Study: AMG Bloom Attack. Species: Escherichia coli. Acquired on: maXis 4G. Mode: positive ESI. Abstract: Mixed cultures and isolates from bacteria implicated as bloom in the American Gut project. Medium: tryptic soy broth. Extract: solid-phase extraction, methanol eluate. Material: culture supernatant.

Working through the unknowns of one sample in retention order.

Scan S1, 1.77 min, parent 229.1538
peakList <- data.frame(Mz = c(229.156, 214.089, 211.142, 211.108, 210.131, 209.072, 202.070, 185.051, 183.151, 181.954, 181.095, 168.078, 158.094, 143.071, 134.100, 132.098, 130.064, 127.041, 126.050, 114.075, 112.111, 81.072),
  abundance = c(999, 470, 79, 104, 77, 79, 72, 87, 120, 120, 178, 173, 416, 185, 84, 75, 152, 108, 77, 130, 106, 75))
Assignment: Losses from the precursor: H2O to 211.142. Small ions: 143.071 C7H11O3+, 112.111 C7H14N+. No confident formula. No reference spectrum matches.

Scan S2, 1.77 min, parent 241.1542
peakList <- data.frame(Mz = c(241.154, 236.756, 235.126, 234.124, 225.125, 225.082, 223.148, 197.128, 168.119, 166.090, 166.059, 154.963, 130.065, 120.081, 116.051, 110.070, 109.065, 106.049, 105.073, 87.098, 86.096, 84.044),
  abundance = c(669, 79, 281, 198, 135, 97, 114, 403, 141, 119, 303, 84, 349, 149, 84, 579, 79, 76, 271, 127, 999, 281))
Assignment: Ion formula C12H21N2O3+; adduct and structure open. A better scan would help confirm this.

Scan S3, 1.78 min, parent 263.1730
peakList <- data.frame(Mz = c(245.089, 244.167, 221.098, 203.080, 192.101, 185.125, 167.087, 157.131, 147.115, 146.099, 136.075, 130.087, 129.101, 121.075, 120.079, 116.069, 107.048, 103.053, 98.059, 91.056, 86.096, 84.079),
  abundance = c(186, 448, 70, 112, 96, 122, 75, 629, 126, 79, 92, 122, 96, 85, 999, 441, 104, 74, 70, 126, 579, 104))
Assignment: Losses from the precursor: C6H6 to 185.125. Small ions: 130.087 C6H12NO2+, 86.096 C5H12N+. Possible markers: 86.096 (leucine or isoleucine immonium). No confident formula. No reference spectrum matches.

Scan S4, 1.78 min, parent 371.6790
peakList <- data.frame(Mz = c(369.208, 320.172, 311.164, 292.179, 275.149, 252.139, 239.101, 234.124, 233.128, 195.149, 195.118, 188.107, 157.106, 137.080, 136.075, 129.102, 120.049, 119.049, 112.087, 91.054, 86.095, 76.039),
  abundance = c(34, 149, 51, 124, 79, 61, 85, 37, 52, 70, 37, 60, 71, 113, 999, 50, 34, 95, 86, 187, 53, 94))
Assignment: Small ions: 91.054 C7H7+, 76.039 C2H6NO2+. Possible markers: 91.054 (benzyl or tropylium). No confident formula. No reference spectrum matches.

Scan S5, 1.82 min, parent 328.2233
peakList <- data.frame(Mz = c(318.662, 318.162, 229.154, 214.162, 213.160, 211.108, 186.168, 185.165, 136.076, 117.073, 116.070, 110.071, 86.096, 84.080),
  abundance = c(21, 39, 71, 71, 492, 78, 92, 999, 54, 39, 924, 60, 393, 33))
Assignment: Tentatively Leu-Val-Pro, CC(C)CC(N)C(=O)NC(C(=O)N1CCCC1C(=O)O)C(C)C or a related isomer (C16H29N3O4, [M+H]+). Likely class: Carboxylic acids and derivatives. (p = 0.52).
Structure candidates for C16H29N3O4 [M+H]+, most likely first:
Ile-Val-Pro, CCC(C)C(N)C(=O)NC(C(=O)N1CCCC1C(=O)O)C(C)C 0.10
Val-Ile-Pro, CCC(C)C(NC(=O)C(N)C(C)C)C(=O)N1CCCC1C(=O)O 0.08
Leu-Val-Pro, CC(C)CC(N)C(=O)NC(C(=O)N1CCCC1C(=O)O)C(C)C 0.06
Val-Leu-Pro, CC(C)CC(NC(=O)C(N)C(C)C)C(=O)N1CCCC1C(=O)O 0.04
none of these 0.72
Fragment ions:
229.154 C11H21N2O3+ (C5H9NO lost)
213.160 C11H21N2O2+ (C5H9NO2 lost)
211.108 C10H15N2O3+ (C6H15NO lost)
185.165 C10H21N2O+ (C6H9NO3 lost)
136.076 C8H10NO+ (C8H20N2O3 lost)
116.070 C5H10NO2+
110.071 C5H8N3+
86.096 C5H12N+

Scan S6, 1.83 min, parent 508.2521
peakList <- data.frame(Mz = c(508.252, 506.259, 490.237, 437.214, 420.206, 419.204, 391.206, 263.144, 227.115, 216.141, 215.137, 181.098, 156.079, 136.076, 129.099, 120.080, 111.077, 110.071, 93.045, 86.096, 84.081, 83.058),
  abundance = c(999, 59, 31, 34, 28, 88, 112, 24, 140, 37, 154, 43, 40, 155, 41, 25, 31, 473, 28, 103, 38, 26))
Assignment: Best ion formula, uncertain: C22H34N7O7+. (p = 0.67).
Fragment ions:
508.252 C22H34N7O7+ (precursor)
437.214 C19H29N6O6+ (C3H5NO lost)
419.204 C19H27N6O5+ (C3H7NO2 lost)
391.206 C15H29N5O7+•
181.098 C9H13N2O2+
136.076 C8H10NO+
110.071 C5H8N3+
93.045 C5H5N2+
84.081 C5H10N+

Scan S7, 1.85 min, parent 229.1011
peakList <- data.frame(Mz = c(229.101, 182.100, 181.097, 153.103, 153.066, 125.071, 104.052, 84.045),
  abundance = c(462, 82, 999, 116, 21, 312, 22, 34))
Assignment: Tentatively cyclo(methionylpropyl), CSCCC1NC(=O)C2CCCN2C1=O or a related isomer (C10H16N2O2S, [M+H]+). (p = 0.60).
Structure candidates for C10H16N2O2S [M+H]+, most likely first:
cyclo(methionylpropyl), CSCCC1NC(=O)C2CCCN2C1=O 0.60
none of these 0.40
Fragment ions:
229.101 C10H17N2O2S+ (precursor)
181.097 C9H13N2O2+ (CH4S lost)
153.103 C8H13N2O+ (C2H4OS lost)
125.071 C6H9N2O+ (C4H8OS lost)

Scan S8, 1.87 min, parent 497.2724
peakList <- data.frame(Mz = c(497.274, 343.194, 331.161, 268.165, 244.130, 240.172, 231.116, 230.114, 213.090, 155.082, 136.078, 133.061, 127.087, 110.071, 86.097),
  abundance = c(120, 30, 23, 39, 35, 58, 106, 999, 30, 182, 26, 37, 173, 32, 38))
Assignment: Tentatively CCC(C)C(NC(=O)C1CCCN1C(=O)CN)C(=O)N1CCCC1C(=O)NC(CC(N)=O)C(=O)O or a related isomer (C22H36N6O7, [M+H]+). Likely class: Polypeptides. (p = 0.52).
Structure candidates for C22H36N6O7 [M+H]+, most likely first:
CCC(C)C(NC(=O)C1CCCN1C(=O)CN)C(=O)N1CCCC1C(=O)NC(CC(N)=O)C(=O)O 0.30
CC(C)CC(NC(=O)C1CCCN1C(=O)CN)C(=O)N1CCCC1C(=O)NC(CC(N)=O)C(=O)O (in silico) 0.10
none of these 0.60
Fragment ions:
497.274 C22H37N6O7+ (precursor)
230.114 C9H16N3O4+
155.082 C7H11N2O2+
127.087 C6H11N2O+

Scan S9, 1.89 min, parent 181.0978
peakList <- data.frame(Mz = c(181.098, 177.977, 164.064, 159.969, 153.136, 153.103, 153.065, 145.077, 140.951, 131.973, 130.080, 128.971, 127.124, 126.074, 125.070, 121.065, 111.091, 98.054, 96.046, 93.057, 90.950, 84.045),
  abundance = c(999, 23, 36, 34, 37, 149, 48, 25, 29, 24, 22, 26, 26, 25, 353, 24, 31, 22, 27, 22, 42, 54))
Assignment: Ion formula C9H13N2O2+; adduct and structure open. A better scan would help confirm this.

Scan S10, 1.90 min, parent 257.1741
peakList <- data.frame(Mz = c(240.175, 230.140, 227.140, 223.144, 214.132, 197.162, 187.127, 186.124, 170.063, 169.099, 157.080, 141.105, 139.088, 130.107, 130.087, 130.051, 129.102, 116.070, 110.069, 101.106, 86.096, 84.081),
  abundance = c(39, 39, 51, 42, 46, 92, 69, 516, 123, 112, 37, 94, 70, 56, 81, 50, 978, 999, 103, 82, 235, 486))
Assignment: Small ions: 86.096 C5H12N+, 84.081 C5H10N+. Possible markers: 86.096 (leucine or isoleucine immonium), 84.081 (lysine or pipecolate immonium). No confident formula. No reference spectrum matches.

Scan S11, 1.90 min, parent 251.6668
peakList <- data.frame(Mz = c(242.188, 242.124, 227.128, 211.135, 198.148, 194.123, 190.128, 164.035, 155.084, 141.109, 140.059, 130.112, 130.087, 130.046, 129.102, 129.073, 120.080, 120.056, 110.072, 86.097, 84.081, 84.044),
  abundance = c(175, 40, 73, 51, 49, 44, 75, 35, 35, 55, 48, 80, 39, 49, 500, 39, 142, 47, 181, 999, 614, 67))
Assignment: No confident formula. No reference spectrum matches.

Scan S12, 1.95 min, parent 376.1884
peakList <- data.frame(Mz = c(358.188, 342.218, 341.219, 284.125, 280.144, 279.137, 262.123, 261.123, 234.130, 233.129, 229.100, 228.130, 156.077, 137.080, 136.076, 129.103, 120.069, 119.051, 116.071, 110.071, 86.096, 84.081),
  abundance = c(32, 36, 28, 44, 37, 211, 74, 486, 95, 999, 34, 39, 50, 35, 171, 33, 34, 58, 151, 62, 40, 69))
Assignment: Likely Pro-Tyr-Pro, O=C(NC(Cc1ccc(O)cc1)C(=O)N1CCCC1C(=O)O)C1CCCN1 or a close isomer (C19H25N3O5, [M+H]+). (p = 0.72).
Structure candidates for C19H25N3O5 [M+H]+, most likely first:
Pro-Tyr-Pro, O=C(NC(Cc1ccc(O)cc1)C(=O)N1CCCC1C(=O)O)C1CCCN1 0.72
none of these 0.28
Fragment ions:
284.125 C12H18N3O5+ (C7H8 lost)
279.137 C17H17N3O+•
262.123 C18H16NO+ (CH10N2O4 lost)
261.123 C14H17N2O3+ (C5H9NO2 lost)
233.129 C13H17N2O2+ (C6H9NO3 lost)
156.077 C6H10N3O2+
136.076 C8H10NO+
116.071 C5H10NO2+
110.071 C5H8N3+
86.096 C5H12N+
84.081 C5H10N+

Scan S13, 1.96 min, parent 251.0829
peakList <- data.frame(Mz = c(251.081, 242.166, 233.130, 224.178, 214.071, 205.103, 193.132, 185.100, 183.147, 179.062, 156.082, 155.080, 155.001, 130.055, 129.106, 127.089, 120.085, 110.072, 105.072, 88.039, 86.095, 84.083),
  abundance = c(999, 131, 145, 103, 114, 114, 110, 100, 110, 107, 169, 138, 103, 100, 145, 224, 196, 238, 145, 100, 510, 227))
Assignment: Best ion formula, uncertain: C10H16N2NaO2S+. Another ion of the same compound would help confirm this.

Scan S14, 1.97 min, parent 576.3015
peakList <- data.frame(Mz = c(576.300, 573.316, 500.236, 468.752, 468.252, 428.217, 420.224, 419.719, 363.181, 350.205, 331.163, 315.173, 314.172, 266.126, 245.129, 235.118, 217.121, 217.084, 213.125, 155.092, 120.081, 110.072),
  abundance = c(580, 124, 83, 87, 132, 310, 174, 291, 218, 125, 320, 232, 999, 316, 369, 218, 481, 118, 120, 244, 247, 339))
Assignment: Small ions: 155.092 C6H11N4O+, 120.081 C8H10N+. Possible markers: 120.081 (phenylalanine immonium). No confident formula. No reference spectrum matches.

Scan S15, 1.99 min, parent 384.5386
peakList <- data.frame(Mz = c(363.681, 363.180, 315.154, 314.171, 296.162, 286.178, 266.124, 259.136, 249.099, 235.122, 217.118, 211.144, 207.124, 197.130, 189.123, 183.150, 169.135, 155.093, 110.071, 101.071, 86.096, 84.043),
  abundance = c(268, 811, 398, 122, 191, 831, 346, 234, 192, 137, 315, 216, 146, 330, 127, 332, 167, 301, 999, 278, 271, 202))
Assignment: Small ions: 169.135 C9H17N2O+, 101.071 C4H9N2O+, 86.096 C5H12N+. Possible markers: 86.096 (leucine or isoleucine immonium). No confident formula. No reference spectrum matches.

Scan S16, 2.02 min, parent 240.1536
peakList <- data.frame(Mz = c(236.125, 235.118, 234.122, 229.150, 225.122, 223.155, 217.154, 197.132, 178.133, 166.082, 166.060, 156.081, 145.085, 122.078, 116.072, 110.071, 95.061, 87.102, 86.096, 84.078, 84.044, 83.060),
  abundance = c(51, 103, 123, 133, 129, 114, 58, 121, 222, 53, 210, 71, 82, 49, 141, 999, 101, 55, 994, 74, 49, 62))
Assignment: Small ions: 95.061 C5H7N2+, 86.096 C5H12N+, 83.060 C4H7N2+. Possible markers: 86.096 (leucine or isoleucine immonium). No confident formula. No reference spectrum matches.

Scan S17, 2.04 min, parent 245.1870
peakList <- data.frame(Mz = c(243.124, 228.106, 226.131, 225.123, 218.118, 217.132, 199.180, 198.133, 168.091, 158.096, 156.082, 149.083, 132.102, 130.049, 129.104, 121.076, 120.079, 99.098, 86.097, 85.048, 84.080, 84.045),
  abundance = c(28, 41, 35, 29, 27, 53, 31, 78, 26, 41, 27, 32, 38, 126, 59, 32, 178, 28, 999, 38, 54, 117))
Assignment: C12H25N2O3+; most likely C12H24N2O3 as [M+H]+. No structure assigned. Likely class: Carboxylic acids and derivatives. A better scan would help confirm this. (p = 0.84).
Structure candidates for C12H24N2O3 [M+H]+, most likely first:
Leucylleucine, CC(C)CC(N)C(=O)NC(CC(C)C)C(=O)O 0.06
H-Leu-Ile-OH, CCC(C)C(NC(=O)C(N)CC(C)C)C(=O)O 0.05
none of these 0.89
Fragment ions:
130.049 C5H8NO3+ (C7H17N lost)
86.097 C5H12N+ (C7H13NO3 lost)
84.080 C5H10N+ (C7H15NO3 lost)
84.045 C4H6NO+ (C8H19NO2 lost)

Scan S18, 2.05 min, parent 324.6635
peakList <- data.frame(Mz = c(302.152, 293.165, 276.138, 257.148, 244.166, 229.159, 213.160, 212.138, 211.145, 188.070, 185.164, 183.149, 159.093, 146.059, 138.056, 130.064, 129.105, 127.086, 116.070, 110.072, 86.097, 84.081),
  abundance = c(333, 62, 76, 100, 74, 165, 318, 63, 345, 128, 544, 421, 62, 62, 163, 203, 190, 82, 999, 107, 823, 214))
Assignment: Small ions: 116.070 C5H10NO2+, 86.097 C5H12N+, 84.081 C5H10N+. Possible markers: 86.097 (leucine or isoleucine immonium), 84.081 (lysine or pipecolate immonium). No confident formula. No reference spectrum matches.

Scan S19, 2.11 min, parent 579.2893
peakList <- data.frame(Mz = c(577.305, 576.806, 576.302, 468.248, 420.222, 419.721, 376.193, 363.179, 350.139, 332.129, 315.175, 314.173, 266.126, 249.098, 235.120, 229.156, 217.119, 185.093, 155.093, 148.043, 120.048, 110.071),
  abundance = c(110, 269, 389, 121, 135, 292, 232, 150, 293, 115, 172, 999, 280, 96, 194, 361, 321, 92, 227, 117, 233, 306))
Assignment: C25H39N8O8+; most likely C25H38N8O8 as [M+H]+. No structure assigned. (p = 0.75).
Fragment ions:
229.156 C11H21N2O3+
185.093 C8H13N2O3+
155.093 C6H11N4O+
110.071 C5H8N3+

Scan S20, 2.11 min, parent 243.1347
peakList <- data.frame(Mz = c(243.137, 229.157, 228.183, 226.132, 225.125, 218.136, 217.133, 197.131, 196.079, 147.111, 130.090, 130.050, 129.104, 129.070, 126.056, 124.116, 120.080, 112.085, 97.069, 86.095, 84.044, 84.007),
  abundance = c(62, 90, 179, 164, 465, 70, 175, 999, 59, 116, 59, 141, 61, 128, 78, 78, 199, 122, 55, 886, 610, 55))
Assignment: Ion formula C11H19N2O4+; adduct and structure open. A better scan would help confirm this.

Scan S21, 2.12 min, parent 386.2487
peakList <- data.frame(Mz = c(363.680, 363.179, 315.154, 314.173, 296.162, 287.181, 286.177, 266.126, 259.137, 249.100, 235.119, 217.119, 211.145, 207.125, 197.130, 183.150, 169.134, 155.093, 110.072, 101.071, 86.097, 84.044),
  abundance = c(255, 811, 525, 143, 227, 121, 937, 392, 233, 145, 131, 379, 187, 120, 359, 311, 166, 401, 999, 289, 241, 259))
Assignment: Small ions: 169.134 C9H17N2O+, 101.071 C4H9N2O+, 86.097 C5H12N+, 84.044 C4H6NO+. Possible markers: 86.097 (leucine or isoleucine immonium), 84.044 (glutamate or glutamine fragment). No confident formula. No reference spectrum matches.

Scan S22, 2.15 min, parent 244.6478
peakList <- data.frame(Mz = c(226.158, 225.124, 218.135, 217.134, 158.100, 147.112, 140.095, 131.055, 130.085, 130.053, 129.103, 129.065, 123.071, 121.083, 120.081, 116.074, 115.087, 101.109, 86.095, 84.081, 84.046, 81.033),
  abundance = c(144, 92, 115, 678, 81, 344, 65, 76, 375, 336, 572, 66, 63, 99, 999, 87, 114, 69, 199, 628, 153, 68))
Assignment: No confident formula. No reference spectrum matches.
